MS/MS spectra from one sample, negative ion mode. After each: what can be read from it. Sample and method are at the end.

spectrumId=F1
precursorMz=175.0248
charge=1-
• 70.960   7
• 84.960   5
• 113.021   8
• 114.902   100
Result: Ion formula probably C6H7O6-. A better scan would help confirm this. Much of the strong signal is not assigned to this ion. Elutes at 14.1 min. Collision energy 35.

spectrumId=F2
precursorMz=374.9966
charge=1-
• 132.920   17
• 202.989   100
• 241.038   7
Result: Ranked ion formulas (unconfirmed): C14H10Cl2FN2O5- (score 0.19, explains 62%). Elutes at 14.5 min. Collision energy 35.

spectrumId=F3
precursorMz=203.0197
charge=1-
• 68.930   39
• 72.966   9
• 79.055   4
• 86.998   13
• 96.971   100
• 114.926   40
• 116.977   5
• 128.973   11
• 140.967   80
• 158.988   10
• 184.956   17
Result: Reads as inorganic or metal-containing ion. (p = 0.65). Elutes at 14.5 min. Collision energy 35.

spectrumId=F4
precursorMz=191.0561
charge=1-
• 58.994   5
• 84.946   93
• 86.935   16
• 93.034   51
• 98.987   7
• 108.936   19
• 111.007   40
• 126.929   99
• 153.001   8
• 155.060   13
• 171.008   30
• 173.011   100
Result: Ion formula probably C7H11O6-. Much of the strong signal is not assigned to this ion. Elutes at 14.6 min. Collision energy 35.

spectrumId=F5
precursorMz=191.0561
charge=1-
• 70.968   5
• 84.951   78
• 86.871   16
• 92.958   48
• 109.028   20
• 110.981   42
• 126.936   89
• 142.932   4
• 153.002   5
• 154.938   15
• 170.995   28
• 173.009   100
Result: Ion formula probably C7H11O6-. A better scan would help confirm this. Much of the strong signal is not assigned to this ion. Elutes at 14.6 min. Collision energy 35.

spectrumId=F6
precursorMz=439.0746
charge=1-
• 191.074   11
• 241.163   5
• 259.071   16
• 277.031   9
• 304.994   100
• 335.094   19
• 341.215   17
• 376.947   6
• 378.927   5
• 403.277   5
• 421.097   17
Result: Ranked ion formulas (unconfirmed): C14H20N2O12P- (score 0.20, explains 49%). Elutes at 14.9 min. Collision energy 35.

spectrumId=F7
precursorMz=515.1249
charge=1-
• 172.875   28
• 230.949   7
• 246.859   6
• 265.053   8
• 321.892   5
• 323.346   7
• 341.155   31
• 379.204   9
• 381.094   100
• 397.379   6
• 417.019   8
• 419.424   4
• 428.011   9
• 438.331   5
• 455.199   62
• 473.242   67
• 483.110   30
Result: Ion formula probably C18H27O17-. This ion alone may not settle the call. Much of the strong signal is not assigned to this ion. Elutes at 14.9 min. Collision energy 35.

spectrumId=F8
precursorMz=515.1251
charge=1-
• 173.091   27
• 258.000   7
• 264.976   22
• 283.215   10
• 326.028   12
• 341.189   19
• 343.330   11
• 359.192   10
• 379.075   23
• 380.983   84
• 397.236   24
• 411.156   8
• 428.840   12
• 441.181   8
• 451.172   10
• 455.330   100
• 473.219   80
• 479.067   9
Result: Ion formula probably C18H27O17-. This ion alone may not settle the call. Much of the strong signal is not assigned to this ion. Elutes at 15.0 min. Collision energy 35.

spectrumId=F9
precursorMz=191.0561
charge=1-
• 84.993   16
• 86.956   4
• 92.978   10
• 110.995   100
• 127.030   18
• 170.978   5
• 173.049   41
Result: Ion formula probably C7H11O6-. The spectrum may be mixed. Elutes at 15.0 min. Collision energy 35.

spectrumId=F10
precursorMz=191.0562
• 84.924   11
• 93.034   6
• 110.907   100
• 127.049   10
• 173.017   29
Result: Ion formula probably C7H11O6-. Much of the strong signal is not assigned to this ion. The spectrum may be mixed. Elutes at 15.0 min. Collision energy 35.

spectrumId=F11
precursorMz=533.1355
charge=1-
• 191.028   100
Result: Ion formula probably C18H29O18-. A better scan would help confirm this. Much of the strong signal is not assigned to this ion. Elutes at 15.0 min. Collision energy 35.

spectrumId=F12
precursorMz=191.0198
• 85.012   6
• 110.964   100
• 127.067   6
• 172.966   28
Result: Reads as inorganic or metal-containing ion. (p = 0.80) The spectrum may be mixed. Elutes at 15.0 min. Collision energy 35.

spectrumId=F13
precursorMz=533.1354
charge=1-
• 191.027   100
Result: Ion formula probably C18H29O18-. A better scan would help confirm this. Much of the strong signal is not assigned to this ion. Elutes at 15.1 min. Collision energy 35.

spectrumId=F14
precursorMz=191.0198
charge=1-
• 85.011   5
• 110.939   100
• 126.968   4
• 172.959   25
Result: Reads as inorganic or metal-containing ion. (p = 0.65) The spectrum may be mixed. Elutes at 15.1 min. Collision energy 35.

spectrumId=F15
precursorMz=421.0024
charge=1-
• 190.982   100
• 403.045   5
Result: Reads as inorganic or metal-containing ion. (p = 0.65). Elutes at 15.1 min. Collision energy 35.

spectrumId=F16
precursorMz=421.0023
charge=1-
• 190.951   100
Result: Reads as inorganic or metal-containing ion. (p = 0.65). Elutes at 15.1 min. Collision energy 35.

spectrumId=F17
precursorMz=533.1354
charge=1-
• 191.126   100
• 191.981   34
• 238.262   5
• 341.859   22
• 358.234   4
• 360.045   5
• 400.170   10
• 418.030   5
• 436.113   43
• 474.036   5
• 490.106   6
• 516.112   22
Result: Ion formula probably C18H29O18-. A better scan would help confirm this. Much of the strong signal is not assigned to this ion. Elutes at 15.2 min. Collision energy 35.

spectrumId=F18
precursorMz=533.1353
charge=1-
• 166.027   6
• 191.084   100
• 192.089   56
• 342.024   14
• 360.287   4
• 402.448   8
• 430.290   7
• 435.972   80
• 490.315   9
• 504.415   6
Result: Ion formula probably C18H29O18-. A better scan would help confirm this. Much of the strong signal is not assigned to this ion. Elutes at 15.2 min. Collision energy 35.

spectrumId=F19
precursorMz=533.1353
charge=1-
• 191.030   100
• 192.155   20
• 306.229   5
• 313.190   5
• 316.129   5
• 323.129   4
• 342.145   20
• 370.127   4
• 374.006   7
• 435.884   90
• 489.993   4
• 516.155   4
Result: Ion formula probably C18H29O18-. A better scan would help confirm this. Much of the strong signal is not assigned to this ion. Elutes at 15.2 min. Collision energy 35.

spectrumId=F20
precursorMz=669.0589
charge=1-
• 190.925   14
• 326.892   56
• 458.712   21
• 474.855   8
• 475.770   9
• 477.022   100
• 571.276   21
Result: Reads as inorganic or metal-containing ion. (p = 0.65). Elutes at 15.4 min. Collision energy 35.

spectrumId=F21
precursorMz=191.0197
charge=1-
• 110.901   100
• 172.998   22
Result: Ion formula probably C6H7O7-. A better scan would help confirm this. Much of the strong signal is not assigned to this ion. The spectrum may be mixed. Elutes at 15.5 min. Collision energy 35.

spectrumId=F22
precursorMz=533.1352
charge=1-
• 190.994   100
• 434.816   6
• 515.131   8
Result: Ranked ion formulas (unconfirmed): C31H21N2O7- (score 0.34, explains 44%). Elutes at 15.5 min. Collision energy 35.

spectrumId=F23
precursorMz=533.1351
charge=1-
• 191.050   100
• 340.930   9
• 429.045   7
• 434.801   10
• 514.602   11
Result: Ranked ion formulas (unconfirmed): C31H21N2O7- (score 0.28, explains 58%). Elutes at 15.5 min. Collision energy 35.

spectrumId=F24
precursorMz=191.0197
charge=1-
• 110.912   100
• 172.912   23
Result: Ion formula probably C6H7O7-. Much of the strong signal is not assigned to this ion. The spectrum may be mixed. Elutes at 15.5 min. Collision energy 35.

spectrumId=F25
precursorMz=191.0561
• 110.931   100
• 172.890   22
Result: Ion formula probably C7H11O6-. Much of the strong signal is not assigned to this ion. The spectrum may be mixed. Elutes at 15.5 min. Collision energy 35.

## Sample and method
Listed for the study as a whole: Petroselinum crispum, blank sample
Instrument: LTQ-FT (Thermo Fisher Scientific)
This injection: treatment: greenhouse grown; organism: Petroselinum crispum; cultivar: Paramount
Title: LC-MS analysis of parsley
